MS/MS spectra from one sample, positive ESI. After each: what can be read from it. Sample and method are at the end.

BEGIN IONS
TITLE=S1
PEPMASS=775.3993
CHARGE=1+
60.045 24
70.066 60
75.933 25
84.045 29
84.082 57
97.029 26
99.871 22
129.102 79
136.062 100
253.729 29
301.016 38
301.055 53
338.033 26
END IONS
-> Small ions: 97.029 C5H5O2+, 70.066 C4H8N+, 60.045 C2H6NO+. Often a marker: 70.066 (proline immonium); isomers are possible.

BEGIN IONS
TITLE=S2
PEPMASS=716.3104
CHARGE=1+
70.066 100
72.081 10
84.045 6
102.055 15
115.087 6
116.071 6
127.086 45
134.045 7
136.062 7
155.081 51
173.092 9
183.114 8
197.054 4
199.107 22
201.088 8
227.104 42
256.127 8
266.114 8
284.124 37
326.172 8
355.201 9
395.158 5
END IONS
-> Small ions: 173.092 C7H13N2O3+, 116.071 C5H10NO2+, 115.087 C5H11N2O+, 102.055 C4H8NO2+, 72.081 C4H10N+, 70.066 C4H8N+. Often a marker: 70.066 (proline immonium); isomers are possible.

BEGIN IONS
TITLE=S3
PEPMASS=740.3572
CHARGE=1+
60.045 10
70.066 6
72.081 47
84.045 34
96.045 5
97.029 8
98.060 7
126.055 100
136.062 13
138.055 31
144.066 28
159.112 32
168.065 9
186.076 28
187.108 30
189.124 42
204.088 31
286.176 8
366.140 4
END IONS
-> Small ions: 144.066 C6H10NO3+, 138.055 C7H8NO2+, 98.060 C5H8NO+, 97.029 C5H5O2+, 96.045 C5H6NO+, 84.045 C4H6NO+, 72.081 C4H10N+, 70.066 C4H8N+, 60.045 C2H6NO+. Often a marker: 84.045 (glutamate or glutamine fragment); isomers are possible.

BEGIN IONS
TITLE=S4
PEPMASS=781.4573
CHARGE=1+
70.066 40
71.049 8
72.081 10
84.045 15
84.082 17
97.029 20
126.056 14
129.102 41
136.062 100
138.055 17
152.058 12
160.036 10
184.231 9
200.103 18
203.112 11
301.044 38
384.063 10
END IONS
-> Small ions: 138.055 C7H8NO2+, 136.062 C5H6N5+, 97.029 C5H5O2+, 72.081 C4H10N+, 71.049 C4H7O+, 70.066 C4H8N+. Often a marker: 136.062 (protonated adenine), 70.066 (proline immonium); isomers are possible.

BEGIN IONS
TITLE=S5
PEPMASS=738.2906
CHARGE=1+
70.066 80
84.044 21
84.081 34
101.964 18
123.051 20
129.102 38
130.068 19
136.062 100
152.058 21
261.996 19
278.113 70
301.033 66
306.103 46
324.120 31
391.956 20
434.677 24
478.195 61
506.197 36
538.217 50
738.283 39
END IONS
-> Small ions: 84.081 C5H10N+, 84.044 C4H6NO+, 70.066 C4H8N+. Often a marker: 84.081 (lysine or pipecolate immonium), 84.044 (glutamate or glutamine fragment), 70.066 (proline immonium); isomers are possible.

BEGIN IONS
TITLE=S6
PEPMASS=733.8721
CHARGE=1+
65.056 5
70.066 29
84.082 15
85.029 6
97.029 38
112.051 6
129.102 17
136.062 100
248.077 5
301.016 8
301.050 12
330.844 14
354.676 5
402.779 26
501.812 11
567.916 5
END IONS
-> Small ions: 97.029 C5H5O2+, 85.029 C4H5O2+, 70.066 C4H8N+. Often a marker: 70.066 (proline immonium); isomers are possible.

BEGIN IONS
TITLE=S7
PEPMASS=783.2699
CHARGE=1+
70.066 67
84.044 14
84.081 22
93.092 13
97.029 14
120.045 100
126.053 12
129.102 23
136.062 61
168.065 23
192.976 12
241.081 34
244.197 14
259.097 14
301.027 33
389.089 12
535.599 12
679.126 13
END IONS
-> Small ions: 97.029 C5H5O2+, 84.081 C5H10N+, 84.044 C4H6NO+, 70.066 C4H8N+. Often a marker: 84.081 (lysine or pipecolate immonium), 70.066 (proline immonium); isomers are possible.

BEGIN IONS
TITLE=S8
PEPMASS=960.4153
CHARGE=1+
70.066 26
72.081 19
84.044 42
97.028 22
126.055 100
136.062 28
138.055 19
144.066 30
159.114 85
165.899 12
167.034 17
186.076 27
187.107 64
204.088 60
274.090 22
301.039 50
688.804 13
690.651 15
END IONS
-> Small ions: 144.066 C6H10NO3+, 138.055 C7H8NO2+, 84.044 C4H6NO+, 72.081 C4H10N+, 70.066 C4H8N+. Often a marker: 84.044 (glutamate or glutamine fragment), 70.066 (proline immonium); isomers are possible.

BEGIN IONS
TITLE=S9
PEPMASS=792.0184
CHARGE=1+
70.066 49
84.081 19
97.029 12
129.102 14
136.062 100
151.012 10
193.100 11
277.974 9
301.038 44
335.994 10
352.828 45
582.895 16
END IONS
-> Small ions: 97.029 C5H5O2+, 84.081 C5H10N+, 70.066 C4H8N+. Often a marker: 84.081 (lysine or pipecolate immonium), 70.066 (proline immonium); isomers are possible.

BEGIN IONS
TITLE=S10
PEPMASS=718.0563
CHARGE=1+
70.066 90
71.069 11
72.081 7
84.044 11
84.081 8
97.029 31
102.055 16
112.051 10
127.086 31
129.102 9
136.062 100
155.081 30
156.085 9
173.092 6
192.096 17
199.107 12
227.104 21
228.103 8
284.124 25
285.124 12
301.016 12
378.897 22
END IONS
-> Small ions: 173.092 C7H13N2O3+, 102.055 C4H8NO2+, 97.029 C5H5O2+, 84.081 C5H10N+, 84.044 C4H6NO+, 72.081 C4H10N+, 70.066 C4H8N+. Often a marker: 70.066 (proline immonium); isomers are possible.

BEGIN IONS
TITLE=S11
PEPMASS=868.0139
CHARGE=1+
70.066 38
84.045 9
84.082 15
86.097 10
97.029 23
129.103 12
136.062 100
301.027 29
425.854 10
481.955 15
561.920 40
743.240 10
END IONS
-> Small ions: 136.062 C5H6N5+, 97.029 C5H5O2+, 86.097 C5H12N+, 70.066 C4H8N+. Often a marker: 136.062 (protonated adenine), 70.066 (proline immonium); isomers are possible.

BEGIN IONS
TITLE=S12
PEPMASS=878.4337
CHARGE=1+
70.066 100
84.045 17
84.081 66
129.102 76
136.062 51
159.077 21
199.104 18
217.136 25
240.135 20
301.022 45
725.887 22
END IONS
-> Small ions: 84.081 C5H10N+, 70.066 C4H8N+. Often a marker: 84.081 (lysine or pipecolate immonium), 70.066 (proline immonium); isomers are possible.

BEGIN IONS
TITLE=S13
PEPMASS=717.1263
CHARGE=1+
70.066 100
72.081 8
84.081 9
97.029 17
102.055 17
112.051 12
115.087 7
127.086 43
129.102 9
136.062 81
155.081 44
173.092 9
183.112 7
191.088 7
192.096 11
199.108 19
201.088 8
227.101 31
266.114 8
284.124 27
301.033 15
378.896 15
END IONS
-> Small ions: 173.092 C7H13N2O3+, 115.087 C5H11N2O+, 102.055 C4H8NO2+, 97.029 C5H5O2+, 84.081 C5H10N+, 72.081 C4H10N+, 70.066 C4H8N+. Often a marker: 70.066 (proline immonium); isomers are possible.

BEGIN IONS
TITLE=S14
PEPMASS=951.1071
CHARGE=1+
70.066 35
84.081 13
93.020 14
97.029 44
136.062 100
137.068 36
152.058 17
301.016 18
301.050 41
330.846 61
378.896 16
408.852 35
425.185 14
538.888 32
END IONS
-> Small ions: 97.029 C5H5O2+, 84.081 C5H10N+, 70.066 C4H8N+. Often a marker: 70.066 (proline immonium); isomers are possible.

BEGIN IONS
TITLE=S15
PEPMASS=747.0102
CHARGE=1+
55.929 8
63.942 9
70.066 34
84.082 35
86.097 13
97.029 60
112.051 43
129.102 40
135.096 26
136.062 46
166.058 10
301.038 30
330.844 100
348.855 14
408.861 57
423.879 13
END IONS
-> Small ions: 136.062 C5H6N5+, 97.029 C5H5O2+, 86.097 C5H12N+, 70.066 C4H8N+. Often a marker: 136.062 (protonated adenine), 70.066 (proline immonium); isomers are possible.

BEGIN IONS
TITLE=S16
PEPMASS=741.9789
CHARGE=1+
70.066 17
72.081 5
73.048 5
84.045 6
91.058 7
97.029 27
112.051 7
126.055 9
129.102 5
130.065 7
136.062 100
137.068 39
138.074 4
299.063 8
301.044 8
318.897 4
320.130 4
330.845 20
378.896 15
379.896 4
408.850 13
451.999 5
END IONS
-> Small ions: 130.065 C9H8N+, 97.029 C5H5O2+, 72.081 C4H10N+, 70.066 C4H8N+. Often a marker: 70.066 (proline immonium); isomers are possible.

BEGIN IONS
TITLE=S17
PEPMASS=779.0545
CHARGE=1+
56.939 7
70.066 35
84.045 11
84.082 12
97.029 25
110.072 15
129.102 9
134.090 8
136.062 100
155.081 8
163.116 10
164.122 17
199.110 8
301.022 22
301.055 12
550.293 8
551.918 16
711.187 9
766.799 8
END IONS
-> Small ions: 97.029 C5H5O2+, 70.066 C4H8N+. Often a marker: 70.066 (proline immonium); isomers are possible.

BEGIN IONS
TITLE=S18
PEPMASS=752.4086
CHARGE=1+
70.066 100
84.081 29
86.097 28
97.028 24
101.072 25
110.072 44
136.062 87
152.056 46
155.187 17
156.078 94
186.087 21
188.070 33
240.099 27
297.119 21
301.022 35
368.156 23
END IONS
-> Small ions: 101.072 C4H9N2O+, 86.097 C5H12N+, 84.081 C5H10N+, 70.066 C4H8N+. Often a marker: 86.097 (leucine or isoleucine immonium), 84.081 (lysine or pipecolate immonium), 70.066 (proline immonium); isomers are possible.

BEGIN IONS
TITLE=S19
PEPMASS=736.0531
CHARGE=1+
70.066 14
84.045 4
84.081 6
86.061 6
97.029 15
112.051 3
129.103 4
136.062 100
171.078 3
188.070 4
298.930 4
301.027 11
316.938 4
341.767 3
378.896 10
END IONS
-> Small ions: 97.029 C5H5O2+, 84.081 C5H10N+, 70.066 C4H8N+.

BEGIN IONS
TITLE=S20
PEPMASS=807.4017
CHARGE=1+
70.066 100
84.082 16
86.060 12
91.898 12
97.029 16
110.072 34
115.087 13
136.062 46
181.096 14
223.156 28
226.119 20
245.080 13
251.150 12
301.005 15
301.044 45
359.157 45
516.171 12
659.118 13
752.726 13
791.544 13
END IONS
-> Small ions: 115.087 C5H11N2O+, 97.029 C5H5O2+, 86.060 C4H8NO+, 70.066 C4H8N+. Often a marker: 70.066 (proline immonium); isomers are possible.

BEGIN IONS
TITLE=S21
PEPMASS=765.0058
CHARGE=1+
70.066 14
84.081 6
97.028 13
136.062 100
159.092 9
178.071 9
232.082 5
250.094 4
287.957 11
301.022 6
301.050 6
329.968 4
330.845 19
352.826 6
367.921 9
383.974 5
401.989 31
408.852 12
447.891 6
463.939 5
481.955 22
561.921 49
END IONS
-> Small ions: 159.092 C10H11N2+, 84.081 C5H10N+, 70.066 C4H8N+.

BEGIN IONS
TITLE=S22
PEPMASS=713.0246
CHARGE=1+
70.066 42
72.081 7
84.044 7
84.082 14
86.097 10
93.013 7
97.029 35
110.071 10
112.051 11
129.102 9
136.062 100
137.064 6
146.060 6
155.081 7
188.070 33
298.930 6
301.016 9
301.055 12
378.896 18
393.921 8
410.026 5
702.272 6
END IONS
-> Small ions: 110.071 C5H8N3+, 97.029 C5H5O2+, 86.097 C5H12N+, 84.044 C4H6NO+, 72.081 C4H10N+, 70.066 C4H8N+. Often a marker: 70.066 (proline immonium); isomers are possible.

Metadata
Species named by the depositors: Rattus norvegicus
MS platform: Thermo Q Exactive HF-X Orbitrap
This injection: method: positive ion mode, reversed phase HSS T3; material: Rat H9C2 cell line; chromatography: Reversed phase; ACQUITY UPLC HSS T3 (100 x 2.1mm,1.8um)
Study: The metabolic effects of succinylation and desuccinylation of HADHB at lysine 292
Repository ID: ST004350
